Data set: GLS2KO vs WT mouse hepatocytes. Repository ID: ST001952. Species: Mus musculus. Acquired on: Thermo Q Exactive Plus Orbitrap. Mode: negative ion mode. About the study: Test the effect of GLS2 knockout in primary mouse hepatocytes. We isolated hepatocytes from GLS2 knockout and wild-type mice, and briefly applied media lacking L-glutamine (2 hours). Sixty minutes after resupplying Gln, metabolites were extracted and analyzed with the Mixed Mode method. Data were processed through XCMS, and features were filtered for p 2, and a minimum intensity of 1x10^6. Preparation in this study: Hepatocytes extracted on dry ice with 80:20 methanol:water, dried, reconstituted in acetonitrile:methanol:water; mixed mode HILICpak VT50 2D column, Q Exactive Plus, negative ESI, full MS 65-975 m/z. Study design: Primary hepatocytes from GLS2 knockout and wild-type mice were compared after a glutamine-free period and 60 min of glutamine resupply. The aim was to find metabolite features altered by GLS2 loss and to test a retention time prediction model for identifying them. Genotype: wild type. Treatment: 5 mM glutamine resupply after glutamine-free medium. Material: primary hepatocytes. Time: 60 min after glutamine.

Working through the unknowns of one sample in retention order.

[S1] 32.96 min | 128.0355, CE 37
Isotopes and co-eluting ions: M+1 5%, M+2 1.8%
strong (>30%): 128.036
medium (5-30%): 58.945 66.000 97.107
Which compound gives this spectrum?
Composition C5H6NO3-; not identified further.

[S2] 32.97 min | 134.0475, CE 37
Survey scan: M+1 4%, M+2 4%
strong (>30%): 107.037 [C4H3N4- loss of HCN] 134.048 [C5H4N5- precursor]
weak (<5%): 58.602 101.745 102.504 109.576
What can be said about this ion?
Tentatively Adenine, Nc1nc[nH]c2ncnc1-2 (C5H5N5, [M-H]-). This scan alone may not settle the call.
Possible structures for C5H5N5 [M-H]- (probability): 62% Adenine, Nc1nc[nH]c2ncnc1-2; 5% 1H-Pyrazolo[3,4-d]pyrimidin-4-amine, Nc1ncnc2[nH]ncc12; 3% 1,6-dihydroimidazo[4,5-e][1,2,4]triazepine, C1=NNC=Nc2nc[nH]c21; 30% other

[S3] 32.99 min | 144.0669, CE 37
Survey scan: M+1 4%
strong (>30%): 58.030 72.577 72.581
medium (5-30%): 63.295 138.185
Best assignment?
Composition C6H10NO3-; not identified further. This scan alone may not settle the call. Some main peaks are unassigned, so the spectrum may be mixed.

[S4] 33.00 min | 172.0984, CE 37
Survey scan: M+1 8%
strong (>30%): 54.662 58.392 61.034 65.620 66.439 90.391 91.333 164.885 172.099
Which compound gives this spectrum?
Composition C8H14NO3-; not identified further. This scan alone may not settle the call. Some main peaks are unassigned, so the spectrum may be mixed.

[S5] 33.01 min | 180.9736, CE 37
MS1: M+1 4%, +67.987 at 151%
strong (>30%): 112.986 [C2F3O2- loss of CHNaO2]
medium (5-30%): 89.119 108.856 120.151
Identity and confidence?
Tentatively Trifluoroacetic acid, O=C(O)C(F)(F)F (C2HF3O2, [M-H+HCOONa]-). This ion alone may not settle the call.

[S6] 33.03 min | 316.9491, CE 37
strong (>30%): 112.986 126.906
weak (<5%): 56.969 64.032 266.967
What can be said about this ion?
Reads as inorganic or metal-containing ion. The spectrum may be mixed.

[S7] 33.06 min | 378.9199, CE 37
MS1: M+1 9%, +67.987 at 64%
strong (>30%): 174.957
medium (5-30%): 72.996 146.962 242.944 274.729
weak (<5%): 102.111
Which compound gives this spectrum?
Reads as inorganic or metal-containing ion.

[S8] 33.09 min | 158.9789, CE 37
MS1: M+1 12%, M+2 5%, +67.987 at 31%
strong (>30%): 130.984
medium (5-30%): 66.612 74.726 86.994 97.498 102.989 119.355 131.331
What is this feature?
Probably not a sample metabolite as such: magnesium adduct ion, MgC3H3O6-.

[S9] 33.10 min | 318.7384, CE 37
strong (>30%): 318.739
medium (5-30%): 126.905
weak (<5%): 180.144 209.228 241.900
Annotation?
Reads as inorganic or metal-containing ion.

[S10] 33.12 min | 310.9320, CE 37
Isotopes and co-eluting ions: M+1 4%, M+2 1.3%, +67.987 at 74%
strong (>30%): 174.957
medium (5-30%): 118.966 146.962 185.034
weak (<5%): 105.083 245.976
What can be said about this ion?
Reads as inorganic or metal-containing ion.

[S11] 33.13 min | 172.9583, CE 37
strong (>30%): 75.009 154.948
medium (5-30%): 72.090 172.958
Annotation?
Mass differences fit H2O to 154.948. The spectrum may be mixed.

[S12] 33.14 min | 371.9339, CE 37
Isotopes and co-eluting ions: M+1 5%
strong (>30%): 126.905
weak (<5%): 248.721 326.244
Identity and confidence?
Reads as inorganic or metal-containing ion.

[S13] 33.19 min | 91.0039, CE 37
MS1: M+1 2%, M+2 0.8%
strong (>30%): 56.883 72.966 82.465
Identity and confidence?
Tentative composition C2H3O4-. This ion alone may not settle the call. Some main peaks are unassigned, so the spectrum may be mixed.

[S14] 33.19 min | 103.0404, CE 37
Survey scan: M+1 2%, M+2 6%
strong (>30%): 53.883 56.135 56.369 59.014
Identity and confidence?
Composition C4H7O3-; not identified further. This scan alone may not settle the call. Some main peaks are unassigned, so the spectrum may be mixed.

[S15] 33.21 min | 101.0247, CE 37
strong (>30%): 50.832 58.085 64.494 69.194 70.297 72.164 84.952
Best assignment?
Tentative composition C4H5O3-. This scan alone may not settle the call. The spectrum may be mixed.

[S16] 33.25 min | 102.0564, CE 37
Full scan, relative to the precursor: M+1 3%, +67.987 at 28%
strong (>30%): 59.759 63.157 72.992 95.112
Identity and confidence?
Composition C4H8NO2-; not identified further. May be an in-source fragment. Some main peaks are unassigned, so the spectrum may be mixed.

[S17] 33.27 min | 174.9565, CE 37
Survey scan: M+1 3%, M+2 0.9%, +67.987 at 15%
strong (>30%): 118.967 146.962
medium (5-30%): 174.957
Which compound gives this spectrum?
Reads as inorganic or metal-containing ion.

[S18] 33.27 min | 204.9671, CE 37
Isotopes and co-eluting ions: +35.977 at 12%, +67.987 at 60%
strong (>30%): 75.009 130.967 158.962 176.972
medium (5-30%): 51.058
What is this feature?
Reads as inorganic or metal-containing ion.

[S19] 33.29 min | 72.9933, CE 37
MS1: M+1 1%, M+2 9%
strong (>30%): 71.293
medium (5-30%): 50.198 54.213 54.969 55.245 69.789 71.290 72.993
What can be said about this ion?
Composition C2HO3-; not identified further. This scan alone may not settle the call. Some main peaks are unassigned, so the spectrum may be mixed.

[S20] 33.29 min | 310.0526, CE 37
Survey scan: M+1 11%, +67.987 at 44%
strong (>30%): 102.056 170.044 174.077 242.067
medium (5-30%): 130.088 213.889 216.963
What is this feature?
Candidate ion formulas, none certain: C8H12N3O10-, score 0.44.

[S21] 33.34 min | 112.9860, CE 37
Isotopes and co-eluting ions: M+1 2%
strong (>30%): 68.996 [CF3- loss of CO2]
medium (5-30%): 50.269 58.633 66.193 72.618 73.702 82.366 83.082
Annotation?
Ion C2F3O2-, likely [M-H]- of C2HF3O2; structure open. This scan alone may not settle the call.
Possible structures for C2HF3O2 [M-H]- (probability): 37% Trifluoroacetic acid, O=C(O)C(F)(F)F; 22% 2,2-difluoro-2-hydroxyacetyl fluoride, O=C(F)C(O)(F)F; 41% other

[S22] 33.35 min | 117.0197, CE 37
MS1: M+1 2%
strong (>30%): 73.030 [C3H5O2- loss of CO2]
medium (5-30%): 54.568 65.058 72.420 111.437 117.020 [C4H5O4- precursor]
Identity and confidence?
Ion C4H5O4-, likely [M-H]- of C4H6O4; structure open. This scan alone may not settle the call.
Possible structures for C4H6O4 [M-H]- (probability): 27% Succinic acid, O=C(O)CCC(=O)O; 3% Methylmalonic acid, CC(C(=O)O)C(=O)O; 70% other

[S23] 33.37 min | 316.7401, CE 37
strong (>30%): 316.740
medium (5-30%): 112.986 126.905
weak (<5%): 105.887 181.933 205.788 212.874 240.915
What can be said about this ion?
Reads as inorganic or metal-containing ion.

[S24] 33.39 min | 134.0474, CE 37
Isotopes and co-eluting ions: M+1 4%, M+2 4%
strong (>30%): 107.037 [C4H3N4- loss of HCN] 134.048 [C5H4N5- precursor]
weak (<5%): 81.924 84.904 92.025 [C4H2N3- loss of CH2N2]
Identity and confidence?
[M-H]- of C5H5N5, probably Adenine, Nc1nc[nH]c2ncnc1-2.
Possible structures for C5H5N5 [M-H]- (probability): 72% Adenine, Nc1nc[nH]c2ncnc1-2; 4% 1H-Pyrazolo[3,4-d]pyrimidin-4-amine, Nc1ncnc2[nH]ncc12; 24% other

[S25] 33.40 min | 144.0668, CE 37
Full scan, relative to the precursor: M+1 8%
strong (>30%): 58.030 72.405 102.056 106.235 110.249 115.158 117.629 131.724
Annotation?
Ion C6H10NO3-, likely [M-H]- of C6H11NO3; structure open. Some main peaks are unassigned, so the spectrum may be mixed.

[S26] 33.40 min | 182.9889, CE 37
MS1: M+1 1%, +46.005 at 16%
strong (>30%): 68.996 [CF3- loss of C2HF3O2] 112.986 [C2F3O2- loss of CHF3]
medium (5-30%): 56.804 68.511 71.419 75.147 77.489 79.340 165.793
Identity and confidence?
Composition C3HF6O2-; not identified further.

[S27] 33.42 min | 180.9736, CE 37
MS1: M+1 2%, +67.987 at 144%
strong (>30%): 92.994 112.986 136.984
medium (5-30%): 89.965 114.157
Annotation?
Reads as inorganic or metal-containing ion.

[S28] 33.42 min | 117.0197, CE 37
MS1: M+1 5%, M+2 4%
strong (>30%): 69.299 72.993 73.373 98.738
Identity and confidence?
Composition C4H5O4-; not identified further. This scan alone may not settle the call. Some main peaks are unassigned, so the spectrum may be mixed.

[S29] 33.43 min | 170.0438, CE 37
strong (>30%): 102.056 [C4H8NO2- loss of CHNaO2]
medium (5-30%): 55.766 59.194 73.115 85.144 100.063 120.777 159.259
Identity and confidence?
Tentative composition C5H9NNaO4-. This ion alone may not settle the call.
